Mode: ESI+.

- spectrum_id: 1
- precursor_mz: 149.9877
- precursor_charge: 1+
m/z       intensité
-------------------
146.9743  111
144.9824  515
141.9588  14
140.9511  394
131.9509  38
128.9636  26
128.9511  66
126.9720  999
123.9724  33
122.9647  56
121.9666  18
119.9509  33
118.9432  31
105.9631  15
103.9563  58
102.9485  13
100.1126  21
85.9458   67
Likely inorganic or metal-containing ion. RT = 716 s

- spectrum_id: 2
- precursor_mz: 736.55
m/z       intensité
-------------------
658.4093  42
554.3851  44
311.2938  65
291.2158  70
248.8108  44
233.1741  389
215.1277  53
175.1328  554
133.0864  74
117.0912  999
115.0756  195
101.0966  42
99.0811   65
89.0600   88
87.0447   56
By mass alone: 133.0864 C6H13O3+, 117.0912 C6H13O2+, 115.0756 C6H11O2+, 99.0811 C6H11O+, 89.0600 C4H9O2+, 87.0447 C4H7O2+. RT = 537 s

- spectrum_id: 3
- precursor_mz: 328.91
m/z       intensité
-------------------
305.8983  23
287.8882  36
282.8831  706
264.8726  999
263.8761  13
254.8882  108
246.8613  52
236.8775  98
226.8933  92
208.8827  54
Likely inorganic or metal-containing ion. RT = 720 s

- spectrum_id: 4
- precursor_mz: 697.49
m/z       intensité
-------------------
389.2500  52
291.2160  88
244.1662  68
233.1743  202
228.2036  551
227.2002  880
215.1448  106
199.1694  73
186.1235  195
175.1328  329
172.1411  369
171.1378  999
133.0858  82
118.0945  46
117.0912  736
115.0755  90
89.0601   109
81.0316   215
By mass alone: 171.1378 C10H19O2+, 133.0858 C6H13O3+, 117.0912 C6H13O2+, 115.0755 C6H11O2+, 89.0601 C4H9O2+. RT = 525 s

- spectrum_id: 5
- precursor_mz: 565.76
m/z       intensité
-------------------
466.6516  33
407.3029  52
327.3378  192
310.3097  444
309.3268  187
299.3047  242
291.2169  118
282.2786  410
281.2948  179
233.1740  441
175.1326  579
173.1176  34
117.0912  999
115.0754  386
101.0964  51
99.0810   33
By mass alone: 117.0912 C6H13O2+, 115.0754 C6H11O2+, 101.0964 C6H13O+. RT = 580 s

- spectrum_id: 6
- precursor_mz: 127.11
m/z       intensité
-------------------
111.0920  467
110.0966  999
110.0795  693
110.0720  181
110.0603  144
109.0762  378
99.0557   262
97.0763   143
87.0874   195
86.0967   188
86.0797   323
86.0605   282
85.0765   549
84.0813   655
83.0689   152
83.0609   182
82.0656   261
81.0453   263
By mass alone: 111.0920 C6H11N2+, 97.0763 C5H9N2+, 86.0967 C5H12N+, 85.0765 C4H9N2+, 84.0813 C5H10N+, 83.0609 C4H7N2+, 82.0656 C5H8N+. RT = 634 s

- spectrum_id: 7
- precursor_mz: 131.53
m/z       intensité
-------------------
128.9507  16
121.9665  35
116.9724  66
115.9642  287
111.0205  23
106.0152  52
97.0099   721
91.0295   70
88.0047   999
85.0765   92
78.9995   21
No confident match or formula. RT = 625 s

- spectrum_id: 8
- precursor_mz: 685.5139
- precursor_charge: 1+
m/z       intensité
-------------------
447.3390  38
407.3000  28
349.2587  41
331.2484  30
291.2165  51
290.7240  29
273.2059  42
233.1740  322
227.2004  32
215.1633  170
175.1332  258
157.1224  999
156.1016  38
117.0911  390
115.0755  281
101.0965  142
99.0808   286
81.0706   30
By mass alone: 157.1224 C9H17O2+, 117.0911 C6H13O2+, 115.0755 C6H11O2+, 101.0965 C6H13O+, 99.0808 C6H11O+. RT = 563 s

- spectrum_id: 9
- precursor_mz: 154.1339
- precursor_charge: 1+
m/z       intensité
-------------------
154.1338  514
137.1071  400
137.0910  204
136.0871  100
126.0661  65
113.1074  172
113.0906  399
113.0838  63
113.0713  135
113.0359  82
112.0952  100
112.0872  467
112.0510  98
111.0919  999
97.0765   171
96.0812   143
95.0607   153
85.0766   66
By mass alone: 137.1071 C8H13N2+, 113.1074 C6H13N2+, 111.0919 C6H11N2+, 97.0765 C5H9N2+, 96.0812 C6H10N+, 95.0607 C5H7N2+, 85.0766 C4H9N2+. RT = 681 s

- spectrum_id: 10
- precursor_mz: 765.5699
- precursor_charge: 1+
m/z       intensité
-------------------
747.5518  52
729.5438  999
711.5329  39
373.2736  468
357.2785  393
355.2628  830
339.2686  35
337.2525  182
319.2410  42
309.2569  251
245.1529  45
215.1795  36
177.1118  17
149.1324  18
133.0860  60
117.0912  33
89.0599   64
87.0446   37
By mass alone: 133.0860 C6H13O3+, 89.0599 C4H9O2+. RT = 514 s

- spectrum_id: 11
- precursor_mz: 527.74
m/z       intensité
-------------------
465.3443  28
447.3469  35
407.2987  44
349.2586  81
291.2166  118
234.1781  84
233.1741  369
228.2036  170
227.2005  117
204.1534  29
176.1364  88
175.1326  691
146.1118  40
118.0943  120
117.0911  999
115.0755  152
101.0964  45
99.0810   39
By mass alone: 117.0911 C6H13O2+, 115.0755 C6H11O2+. RT = 558 s

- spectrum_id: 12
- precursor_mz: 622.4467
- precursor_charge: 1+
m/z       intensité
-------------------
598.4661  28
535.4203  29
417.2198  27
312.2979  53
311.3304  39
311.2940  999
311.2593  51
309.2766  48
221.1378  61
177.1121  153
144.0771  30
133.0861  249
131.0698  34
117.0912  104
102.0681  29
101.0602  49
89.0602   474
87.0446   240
By mass alone: 133.0861 C6H13O3+, 117.0912 C6H13O2+, 89.0602 C4H9O2+, 87.0446 C4H7O2+. RT = 514 s

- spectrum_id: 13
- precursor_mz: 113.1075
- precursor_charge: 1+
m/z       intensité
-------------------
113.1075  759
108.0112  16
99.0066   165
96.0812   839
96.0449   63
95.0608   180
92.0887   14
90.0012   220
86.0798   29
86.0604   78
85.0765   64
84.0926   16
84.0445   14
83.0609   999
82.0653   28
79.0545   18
By mass alone: 96.0812 C6H10N+, 85.0765 C4H9N2+, 83.0609 C4H7N2+. RT = 518 s

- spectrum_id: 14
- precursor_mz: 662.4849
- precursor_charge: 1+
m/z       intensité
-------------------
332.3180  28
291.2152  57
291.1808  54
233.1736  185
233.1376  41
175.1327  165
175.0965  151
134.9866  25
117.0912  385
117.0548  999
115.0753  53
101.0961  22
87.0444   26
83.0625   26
By mass alone: 117.0912 C6H13O2+, 117.0548 C5H9O3+, 115.0753 C6H11O2+. RT = 627 s

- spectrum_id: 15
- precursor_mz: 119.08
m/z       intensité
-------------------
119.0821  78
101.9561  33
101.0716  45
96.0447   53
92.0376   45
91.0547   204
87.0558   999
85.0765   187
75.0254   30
By mass alone: 85.0765 C4H9N2+. RT = 563 s

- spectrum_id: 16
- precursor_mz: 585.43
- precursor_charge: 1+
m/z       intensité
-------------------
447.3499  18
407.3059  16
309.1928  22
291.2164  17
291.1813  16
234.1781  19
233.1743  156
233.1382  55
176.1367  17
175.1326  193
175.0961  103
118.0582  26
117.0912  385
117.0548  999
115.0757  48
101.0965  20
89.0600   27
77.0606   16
By mass alone: 117.0912 C6H13O2+, 117.0548 C5H9O3+. RT = 562 s

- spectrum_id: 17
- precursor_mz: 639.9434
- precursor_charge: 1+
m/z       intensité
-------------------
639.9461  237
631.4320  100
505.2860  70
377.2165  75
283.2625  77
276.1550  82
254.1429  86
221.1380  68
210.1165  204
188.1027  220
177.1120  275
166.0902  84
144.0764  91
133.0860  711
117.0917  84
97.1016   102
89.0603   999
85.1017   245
By mass alone: 144.0764 C5H10N3O2+, 133.0860 C6H13O3+, 117.0917 C6H13O2+, 97.1016 C7H13+, 89.0603 C4H9O2+, 85.1017 C6H13+. RT = 535 s

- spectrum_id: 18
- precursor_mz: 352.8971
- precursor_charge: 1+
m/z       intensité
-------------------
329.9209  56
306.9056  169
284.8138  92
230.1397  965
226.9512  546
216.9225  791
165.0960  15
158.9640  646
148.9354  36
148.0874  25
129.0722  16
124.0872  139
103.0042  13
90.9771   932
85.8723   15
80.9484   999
Likely inorganic or metal-containing ion. RT = 712 s

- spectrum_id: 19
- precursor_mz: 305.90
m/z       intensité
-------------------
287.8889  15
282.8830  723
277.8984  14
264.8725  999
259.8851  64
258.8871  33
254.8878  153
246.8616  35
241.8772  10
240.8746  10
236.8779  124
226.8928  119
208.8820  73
Likely inorganic or metal-containing ion. RT = 720 s

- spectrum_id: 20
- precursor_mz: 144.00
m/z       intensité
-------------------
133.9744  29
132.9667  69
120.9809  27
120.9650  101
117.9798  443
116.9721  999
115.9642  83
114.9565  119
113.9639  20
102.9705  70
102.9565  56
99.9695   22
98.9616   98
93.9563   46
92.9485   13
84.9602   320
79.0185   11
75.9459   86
Likely inorganic or metal-containing ion. RT = 720 s

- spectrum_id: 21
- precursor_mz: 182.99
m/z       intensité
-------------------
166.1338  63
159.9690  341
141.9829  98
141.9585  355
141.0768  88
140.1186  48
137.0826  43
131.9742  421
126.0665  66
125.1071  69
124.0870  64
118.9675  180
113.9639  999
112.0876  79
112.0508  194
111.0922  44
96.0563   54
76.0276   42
Unknown. RT = 602 s

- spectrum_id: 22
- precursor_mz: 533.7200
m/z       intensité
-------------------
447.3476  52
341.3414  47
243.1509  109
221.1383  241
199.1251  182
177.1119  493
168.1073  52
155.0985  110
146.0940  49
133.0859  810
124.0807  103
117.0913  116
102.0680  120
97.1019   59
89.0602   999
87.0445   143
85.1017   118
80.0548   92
By mass alone: 133.0859 C6H13O3+, 117.0913 C6H13O2+, 89.0602 C4H9O2+, 87.0445 C4H7O2+, 85.1017 C6H13+. RT = 529 s

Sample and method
Sample origin: Homo sapiens
Instrument: Q Exactive
Study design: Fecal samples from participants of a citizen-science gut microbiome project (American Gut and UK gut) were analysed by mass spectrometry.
Material: feces
Method: Q Exactive
Data set: AMG SeedGrant
MassIVE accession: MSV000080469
